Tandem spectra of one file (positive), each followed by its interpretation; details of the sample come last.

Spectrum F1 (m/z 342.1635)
229.118=53[C10H17N2O4+] 227.103=45[C10H15N2O4+] 201.123=50[C9H17N2O3+] 199.108=33[C9H15N2O3+] 197.092=24[C9H13N2O3+] 183.113=15[C9H15N2O2+] 148.061=10[C5H10NO4+] 127.087=15[C6H11N2O+] 116.071=100[C5H10NO2+] 102.055=25[C4H8NO2+]
Result: [M+Na]+ of C13H25N3O6; a weak lead is Ser-Thr-Ile, CCC(C)C(NC(=O)C(NC(=O)C(N)CO)C(C)O)C(=O)O or something close to it. Class: Polypeptides. Another ion of the same compound would help confirm this. (p = 0.51). Retention time: 0.6 min.

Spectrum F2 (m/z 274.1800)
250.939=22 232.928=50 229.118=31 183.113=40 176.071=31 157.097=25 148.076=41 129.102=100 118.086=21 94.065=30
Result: Tentative composition C17H24NO2+. Some main peaks are unassigned, so the spectrum may be mixed. Retention time: 0.9 min.

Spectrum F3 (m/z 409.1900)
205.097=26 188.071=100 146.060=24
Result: Candidate ion formulas, none certain: C19H29N4O4S+ (96% of fragment height). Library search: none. Retention time: 1.1 min.

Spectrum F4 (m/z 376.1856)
261.123=39[C14H17N2O3+] 245.076=22 233.129=100[C13H17N2O2+] 217.082=36[C8H13N2O5+] 181.061=13[C8H9N2O3+] 136.076=30[C8H10NO+] 116.071=34[C5H10NO2+] 102.055=17[C4H8NO2+] 86.097=21[C5H12N+] 84.045=14[C4H6NO+]
Result: [M+H]+ of C19H25N3O5; a weak lead is Pro-Tyr-Pro, O=C(NC(Cc1ccc(O)cc1)C(=O)N1CCCC1C(=O)O)C1CCCN1 or something close to it. This scan alone may not settle the call. (p = 0.54). Retention time: 1.2 min.
Possible structures for C19H25N3O5 [M+H]+ (probability): Pro-Tyr-Pro, O=C(NC(Cc1ccc(O)cc1)C(=O)N1CCCC1C(=O)O)C1CCCN1 54%; not listed 46%

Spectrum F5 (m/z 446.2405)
446.244=7[precursor] 242.150=7[C11H20N3O3+] 225.124=29[C11H17N2O3+] 205.097=23[C11H13N2O2+] 197.129=10[C10H17N2O2+] 188.071=100[C11H10NO2+] 146.060=21[C9H8NO+] 86.097=8[C5H12N+] 84.045=4[C4H6NO+]
Result: C22H32N5O5+; most likely C22H31N5O5 as [M+H]+. No structure assigned. (p = 1.00). Retention time: 1.2 min.
Possible structures for C22H31N5O5 [M+H]+ (probability): CC(C)CC(NC(=O)C(N)CCC(N)=O)C(=O)NC(Cc1c[nH]c2ccccc12)C(=O)O 25%; CCC(C)C(NC(=O)C(N)CCC(N)=O)C(=O)NC(Cc1c[nH]c2ccccc12)C(=O)O 6%; CC(C)CC(N)C(=O)NC(CCC(N)=O)C(=O)NC(Cc1c[nH]c2ccccc12)C(=O)O 5%; not listed 64%

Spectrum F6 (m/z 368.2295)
368.227=29[precursor] 269.160=30[C12H21N4O3+ (C5H9NO lost)] 269.111=29[C10H15N5O4+•] 255.145=25[C11H19N4O3+] 251.151=50[C12H19N4O2+] 237.135=61[C11H17N4O2+] 220.108=26[C11H14N3O2+] 209.139=18[C10H17N4O+] 166.061=48[C7H8N3O2+] 110.071=100[C5H8N3+]
Result: [M+H]+ of C17H29N5O4; a weak lead is CC(C)CC(NC(=O)C(Cc1cnc[nH]1)NC(=O)C(N)C(C)C)C(=O)O or something close to it. Class: Polypeptides. (p = 0.52). Retention time: 1.5 min.
Possible structures for C17H29N5O4 [M+H]+ (probability): CCC(C)C(NC(=O)C(Cc1cnc[nH]1)NC(=O)C(N)C(C)C)C(=O)O 12%; CC(C)CC(NC(=O)C(Cc1cnc[nH]1)NC(=O)C(N)C(C)C)C(=O)O 12%; not listed 76%

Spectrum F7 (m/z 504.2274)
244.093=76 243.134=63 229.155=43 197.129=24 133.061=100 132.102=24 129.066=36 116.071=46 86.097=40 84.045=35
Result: Candidate ion formulas, none certain: C24H34N5O5S+ (100% of fragment height). Under C24H34N5O5S+: main product ions: 244.093 C9H14N3O5+, 243.134 C11H19N2O4+, 229.155 C11H21N2O3+, 197.129 C10H17N2O2+, 133.061 C4H9N2O3+, 132.102 C6H14NO2+, 129.066 C5H9N2O2+, 116.071 C5H10NO2+, 86.097 C5H12N+, 84.045 C4H6NO+. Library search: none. Retention time: 1.3 min.

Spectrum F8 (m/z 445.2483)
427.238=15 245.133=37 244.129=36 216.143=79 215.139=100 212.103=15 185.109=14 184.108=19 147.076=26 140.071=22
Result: Losses from the precursor: H2O to 427.238. Fragments with one fitting formula: 147.076 C5H11N2O3+, 140.071 C7H10NO2+. Formula: undetermined. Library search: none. Retention time: 0.8 min.

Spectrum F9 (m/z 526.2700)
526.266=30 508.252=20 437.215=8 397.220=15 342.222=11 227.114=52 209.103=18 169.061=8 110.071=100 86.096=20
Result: Fragments with one fitting formula: 169.061 C7H9N2O3+, 110.071 C5H8N3+, 86.096 C5H12N+. Formula: undetermined. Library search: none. Retention time: 1.0 min.

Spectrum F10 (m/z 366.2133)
366.214=10[precursor] 251.150=100[C12H19N4O2+] 235.119=16[C11H15N4O2+] 234.124=45[C12H16N3O2+] 223.156=21[C11H19N4O+] 203.102=12[C8H15N2O4+] 178.134=13[C10H16N3+] 166.061=70[C7H8N3O2+] 110.071=68[C5H8N3+] 86.096=12[C5H12N+]
Result: [M+H]+ of C17H27N5O4; a weak lead is CC(C)CC(N)C(=O)NC(Cc1cnc[nH]1)C(=O)N1CCCC1C(=O)O or something close to it. (p = 0.52). Retention time: 0.6 min.
Possible structures for C17H27N5O4 [M+H]+ (probability): CC(C)CC(N)C(=O)NC(Cc1cnc[nH]1)C(=O)N1CCCC1C(=O)O 39%; CCC(C)C(N)C(=O)NC(Cc1cnc[nH]1)C(=O)N1CCCC1C(=O)O 17%; not listed 44%

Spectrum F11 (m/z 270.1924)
270.192=100[precursor] 253.166=14[C12H21N4O2+ (NH3 lost)] 229.119=7 211.144=85[C11H19N2O2+ (CH5N3 lost)] 183.149=25[C10H19N2O+ (C2H5N3O lost)] 183.113=15[C9H15N2O2+ (C3H9N3 lost)] 118.086=6[C5H12NO2+] 98.060=6[C5H8NO+] 84.044=5[C4H6NO+]
Result: [M+H]+ of C12H23N5O2; a weak lead is cyclo(L-Leu-Arg), CC(C)CC1NC(=O)C(CCCNC(=N)N)NC1=O or something close to it. Class: Carboxylic acids and derivatives. (p = 0.50). Retention time: 0.9 min.
Possible structures for C12H23N5O2 [M+H]+ (probability): cyclo(L-Leu-Arg), CC(C)CC1NC(=O)C(CCCNC(=N)N)NC1=O 42%; CCC(C)C1NC(=O)C(CCCNC(=N)N)NC1=O (in silico) 8%; not listed 50%

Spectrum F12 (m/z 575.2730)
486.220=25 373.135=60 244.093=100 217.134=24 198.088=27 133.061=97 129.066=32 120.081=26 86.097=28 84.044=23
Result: Fragments with one fitting formula: 129.066 C5H9N2O2+, 120.081 C8H10N+, 86.097 C5H12N+, 84.044 C4H6NO+. Formula: undetermined. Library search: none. Retention time: 1.2 min.

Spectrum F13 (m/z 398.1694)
398.170=100[precursor] 334.173=17 307.150=4 301.116=74[C14H18N2NaO4+ (C5H7NO lost)] 285.088=4 267.078=6 221.090=9[C9H14N2NaO3+] 214.048=10[C10H9NNaO3+] 204.063=18[C9H11NNaO3+] 138.053=19[C5H9NNaO2+]
Result: [M+Na]+ of C19H25N3O5; a weak lead is Pro-Tyr-Pro, O=C(NC(Cc1ccc(O)cc1)C(=O)N1CCCC1C(=O)O)C1CCCN1 or something close to it. Another ion of the same compound would help confirm this. (p = 0.65). Retention time: 1.4 min.

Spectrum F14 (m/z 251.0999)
251.100=100[precursor] 232.929=4 223.156=5 178.134=4 166.061=6 154.084=10[C6H13NNaO2+ (C4H3NO2 lost)] 152.032=20[C5H7NNaO3+ (C5H9NO lost)] 138.053=20[C5H9NNaO2+] 110.071=15 86.097=6[C5H12N+]
Result: C10H16N2NaO4+; most likely C10H16N2O4 as [M+Na]+. No structure assigned. Class: Carboxylic acids and derivatives. (p = 0.79). Retention time: 0.9 min.

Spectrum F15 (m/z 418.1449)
271.093=5[C11H15N2O6+] 259.093=7[C10H15N2O6+] 241.082=11[C10H13N2O5+] 148.060=56[C5H10NO4+] 130.050=48[C5H8NO3+] 129.102=5[C6H13N2O+] 114.055=8[C5H8NO2+] 102.055=100[C4H8NO2+] 86.097=6[C5H12N+] 84.045=57[C4H6NO+]
Result: C16H24N3O10+; most likely C16H23N3O10 as [M+H]+. No structure assigned. (p = 0.80). Retention time: 0.9 min.

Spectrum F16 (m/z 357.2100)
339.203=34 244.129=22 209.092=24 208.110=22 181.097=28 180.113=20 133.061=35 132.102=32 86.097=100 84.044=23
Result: Fragments with one fitting formula: 132.102 C6H14NO2+, 86.097 C5H12N+, 84.044 C4H6NO+. Formula: undetermined. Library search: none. Retention time: 1.1 min.

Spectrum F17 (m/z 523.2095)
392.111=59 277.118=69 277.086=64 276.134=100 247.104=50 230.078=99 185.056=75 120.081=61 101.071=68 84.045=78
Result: Fragments with one fitting formula: 120.081 C8H10N+, 101.071 C4H9N2O+, 84.045 C4H6NO+. Formula: undetermined. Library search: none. Retention time: 1.5 min.

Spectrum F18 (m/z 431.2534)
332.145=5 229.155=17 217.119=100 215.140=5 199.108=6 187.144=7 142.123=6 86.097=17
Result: Fragments with one fitting formula: 142.123 C8H16NO+, 86.097 C5H12N+. Candidate ion formulas, none certain: C24H35N2O5+ (83% of fragment height). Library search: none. Retention time: 0.7 min.

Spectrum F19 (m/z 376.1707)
247.129=15[C10H19N2O5+] 245.076=15[C9H13N2O6+] 227.066=22[C9H11N2O5+] 217.082=16[C8H13N2O5+] 199.071=26[C8H11N2O4+] 181.061=33[C8H9N2O3+] 132.102=71[C6H14NO2+] 102.055=18[C4H8NO2+] 86.097=100[C5H12N+] 84.045=26[C4H6NO+]
Result: [M+H]+ of C15H25N3O8; a weak lead is Glu-Asp-Ile, CCC(C)C(NC(=O)C(CC(=O)O)NC(=O)C(N)CCC(=O)O)C(=O)O or something close to it. Class: Polypeptides. (p = 0.52). Retention time: 0.9 min.
Possible structures for C15H25N3O8 [M+H]+ (probability): Glu-Asp-Ile, CCC(C)C(NC(=O)C(CC(=O)O)NC(=O)C(N)CCC(=O)O)C(=O)O 28%; Glu-Asp-Leu, CC(C)CC(NC(=O)C(CC(=O)O)NC(=O)C(N)CCC(=O)O)C(=O)O 5%; not listed 67%

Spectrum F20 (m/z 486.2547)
486.249=5 245.113=100[C10H17N2O5+] 242.150=10[C11H20N3O3+] 225.124=5[C11H17N2O3+] 208.097=5[C11H14NO3+] 131.118=15[C6H15N2O+] 129.102=5[C6H13N2O+] 86.097=40[C5H12N+] 84.081=4[C5H10N+]
Result: Tentative composition C21H36N5O8+. (p = 0.82). Retention time: 0.6 min.

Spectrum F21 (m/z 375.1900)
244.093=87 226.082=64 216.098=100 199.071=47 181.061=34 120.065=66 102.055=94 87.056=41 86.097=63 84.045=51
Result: Fragments with one fitting formula: 120.065 C4H10NO3+, 102.055 C4H8NO2+, 87.056 C3H7N2O+, 86.097 C5H12N+, 84.045 C4H6NO+. Formula: undetermined. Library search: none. Retention time: 0.8 min.

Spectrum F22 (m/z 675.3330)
675.332=100[precursor] 658.304=7[C27H44N7O12+ (NH3 lost)] 546.289=9[C22H40N7O9+] 332.145=5[C13H22N3O7+] 269.124=9 241.130=35[C10H17N4O3+] 227.103=5 215.140=5[C10H19N2O3+] 112.087=13[C5H10N3+] 86.097=5[C5H12N+]
Result: C27H47N8O12+; most likely C27H46N8O12 as [M+H]+. No structure assigned. Class: Polypeptides. (p = 0.85). Retention time: 0.7 min.
Possible structures for C27H46N8O12 [M+H]+ (probability): CCC(C)C(NC(=O)C(CCC(=O)O)NC(=O)C(N)CCCNC(=N)N)C(=O)NC(CCC(=O)O)C(=O)NC(CCC(=O)O)C(=O)O (in silico) 9%; CC(C)CC(NC(=O)C(CCC(=O)O)NC(=O)C(N)CCCN=C(N)N)C(=O)NC(CCC(=O)O)C(=O)NC(CCC(=O)O)C(=O)O 8%; not listed 83%

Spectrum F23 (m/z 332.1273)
233.113=6[C9H17N2O5+ (C4H5NS lost)] 215.103=10[C9H15N2O4+] 187.108=9[C8H15N2O3+] 183.077=11[C8H11N2O3+] 155.082=38[C7H11N2O2+] 150.059=100[C5H12NO2S+] 133.032=41[C5H9O2S+] 104.053=67[C4H10NS+] 86.097=12[C5H12N+] 84.045=10[C4H6NO+]
Result: [M+H-H2O]+ of C13H23N3O6S; a weak lead is Glu-Ala-Met, CSCCC(NC(=O)C(C)NC(=O)C(N)CCC(=O)O)C(=O)O or something close to it. (p = 0.50). Retention time: 1.3 min.
Possible structures (probability): Glu-Ala-Met, CSCCC(NC(=O)C(C)NC(=O)C(N)CCC(=O)O)C(=O)O as [M+H-H2O]+ 29%; CSCCC(NC(=O)C(C)NC(=O)C1CCC(=O)N1)C(=O)O as [M+H]+ (in silico) 10%; not listed 61%

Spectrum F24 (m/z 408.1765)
408.177=19[precursor] 261.123=10[C14H17N2O3+] 245.113=100[C10H17N2O5+] 233.129=14[C13H17N2O2+] 148.060=6[C5H10NO4+] 136.076=30[C8H10NO+]
Result: [M+H]+ of C19H25N3O7; probably Tyr-Pro-Glu, NC(Cc1ccc(O)cc1)C(=O)N1CCCC1C(=O)NC(CCC(=O)O)C(=O)O or a near isomer. Class: Polypeptides. (p = 0.77). Retention time: 1.0 min.
Possible structures for C19H25N3O7 [M+H]+ (probability): Tyr-Pro-Glu, NC(Cc1ccc(O)cc1)C(=O)N1CCCC1C(=O)NC(CCC(=O)O)C(=O)O 77%; not listed 23%

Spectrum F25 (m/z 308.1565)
308.157=100[precursor] 211.105=56[C8H16N2NaO3+ (C5H7NO lost)] 195.113=18[C10H15N2O2+] 167.118=3[C9H15N2O+] 150.052=2[C6H9NNaO2+] 138.053=33[C5H9NNaO2+] 112.037=3[C3H7NNaO2+] 86.096=3[C5H12N+] 84.081=3[C5H10N+]
Result: C13H23N3NaO4+; most likely C13H23N3O4 as [M+Na]+. No structure assigned. (p = 0.79). Retention time: 0.7 min.
Possible structures for C13H23N3O4 [M+Na]+ (probability): Ala-Val-Pro, CC(N)C(=O)NC(C(=O)N1CCCC1C(=O)O)C(C)C 49%; not listed 51%

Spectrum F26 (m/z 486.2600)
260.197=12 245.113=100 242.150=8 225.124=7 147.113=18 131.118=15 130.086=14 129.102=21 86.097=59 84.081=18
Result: Candidate ion formulas, none certain: C26H36N3O6+ (96% of fragment height). Under C26H36N3O6+: fragment formulas: 260.197 C12H26N3O3+, 245.113 C10H17N2O5+, 242.150 C11H20N3O3+, 225.124 C11H17N2O3+, 147.113 C6H15N2O2+, 131.118 C6H15N2O+, 130.086 C6H12NO2+, 129.102 C6H13N2O+, 86.097 C5H12N+, 84.081 C5H10N+. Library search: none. Retention time: 0.8 min.

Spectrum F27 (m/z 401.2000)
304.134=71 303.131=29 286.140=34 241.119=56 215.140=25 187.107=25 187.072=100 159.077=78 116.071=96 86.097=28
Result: Fragments with one fitting formula: 159.077 C6H11N2O3+, 116.071 C5H10NO2+, 86.097 C5H12N+. Formula: undetermined. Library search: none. Retention time: 1.5 min.

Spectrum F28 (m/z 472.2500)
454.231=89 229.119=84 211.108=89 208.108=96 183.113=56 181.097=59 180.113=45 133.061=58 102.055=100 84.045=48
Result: Fragments with one fitting formula: 102.055 C4H8NO2+, 84.045 C4H6NO+. Formula: undetermined. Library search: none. Retention time: 1.2 min.

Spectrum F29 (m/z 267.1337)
267.134=30[precursor] 249.122=9 221.129=17[C12H17N2O2+ (CH2O2 lost)] 166.086=100[C9H12NO2+] 130.065=6[C9H8N+] 120.081=68[C8H10N+] 84.045=5[C4H6NO+]
Result: [M+H]+ of C13H18N2O4; probably H-Thr-Phe-OH, CC(O)C(N)C(=O)NC(Cc1ccccc1)C(=O)O or a near isomer. Class: Carboxylic acids and derivatives. (p = 0.86). Retention time: 1.2 min.
Possible structures for C13H18N2O4 [M+H]+ (probability): H-Thr-Phe-OH, CC(O)C(N)C(=O)NC(Cc1ccccc1)C(=O)O 86%; not listed 14%

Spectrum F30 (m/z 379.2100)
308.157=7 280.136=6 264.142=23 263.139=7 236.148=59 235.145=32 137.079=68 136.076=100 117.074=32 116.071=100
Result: Fragments with one fitting formula: 136.076 C8H10NO+, 116.071 C5H10NO2+. Formula: undetermined. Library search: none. Retention time: 1.5 min.

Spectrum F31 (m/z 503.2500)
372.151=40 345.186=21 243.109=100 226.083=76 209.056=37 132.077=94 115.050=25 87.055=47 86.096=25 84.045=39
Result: Candidate ion formulas, none certain: C25H35N4O7+ (88% of fragment height). The first would be C25H34N4O7 as [M+H]+. Under C25H35N4O7+: fragment formulas: 243.109 C9H15N4O4+, 226.083 C9H12N3O4+, 209.056 C9H9N2O4+, 132.077 C4H10N3O2+, 115.050 C4H7N2O2+, 87.055 C3H7N2O+, 86.096 C5H12N+, 84.045 C4H6NO+. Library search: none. Retention time: 1.3 min.

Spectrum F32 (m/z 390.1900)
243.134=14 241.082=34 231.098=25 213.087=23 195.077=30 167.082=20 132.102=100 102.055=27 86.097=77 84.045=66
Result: Fragments with one fitting formula: 167.082 C8H11N2O2+, 132.102 C6H14NO2+, 102.055 C4H8NO2+, 86.097 C5H12N+, 84.045 C4H6NO+. Formula: undetermined. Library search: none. Retention time: 1.4 min.

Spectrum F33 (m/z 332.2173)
227.176=5[C12H23N2O2+] 215.139=7[C10H19N2O3+] 213.160=18[C11H21N2O2+] 201.123=5[C9H17N2O3+] 199.180=17[C11H23N2O+] 185.165=43[C10H21N2O+] 86.097=100[C5H12N+]
Result: [M+H]+ of C15H29N3O5; a weak lead is Leu-Val-Thr, CC(C)CC(N)C(=O)NC(C(=O)NC(C(=O)O)C(C)O)C(C)C or something close to it. Class: Polypeptides. (p = 0.51). Retention time: 0.9 min.
Possible structures for C15H29N3O5 [M+H]+ (probability): Leu-Val-Thr, CC(C)CC(N)C(=O)NC(C(=O)NC(C(=O)O)C(C)O)C(C)C 9%; Val-Leu-Thr, CC(C)CC(NC(=O)C(N)C(C)C)C(=O)NC(C(=O)O)C(C)O 5%; Ile-Val-Thr, CCC(C)C(N)C(=O)NC(C(=O)NC(C(=O)O)C(C)O)C(C)C 4%; not listed 82%

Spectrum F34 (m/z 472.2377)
454.230=65[C20H32N5O7+ (H2O lost)] 229.118=66[C10H17N2O4+] 211.108=91[C10H15N2O3+] 208.108=73[C10H14N3O2+] 183.113=48[C9H15N2O2+] 181.097=41[C9H13N2O2+] 180.113=36[C9H14N3O+] 133.061=63[C4H9N2O3+] 102.055=100[C4H8NO2+] 84.044=46[C4H6NO+]
Result: C20H34N5O8+; most likely C20H33N5O8 as [M+H]+. No structure assigned. (p = 0.71). Retention time: 1.1 min.
Possible structures for C20H33N5O8 [M+H]+ (probability): CC(C)C(NC(=O)C(CCC(=O)O)NC(=O)C1CCCN1C(=O)C(N)CCC(N)=O)C(=O)O (in silico) 13%; CC(C)C(NC(=O)C(CCC(=O)O)NC(=O)C(CCC(N)=O)NC(=O)C1CCCN1)C(=O)O (in silico) 3%; not listed 84%

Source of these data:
Listed for the study as a whole: Pseudomonas, Bacillus
Mass spectrometer: Q Exactive
Study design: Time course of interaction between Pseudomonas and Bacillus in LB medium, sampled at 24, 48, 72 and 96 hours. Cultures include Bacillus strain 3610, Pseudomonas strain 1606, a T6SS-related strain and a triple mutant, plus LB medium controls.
Time: 24 hours
Medium: LB
Study: Pseud Bac timecourse
Accession: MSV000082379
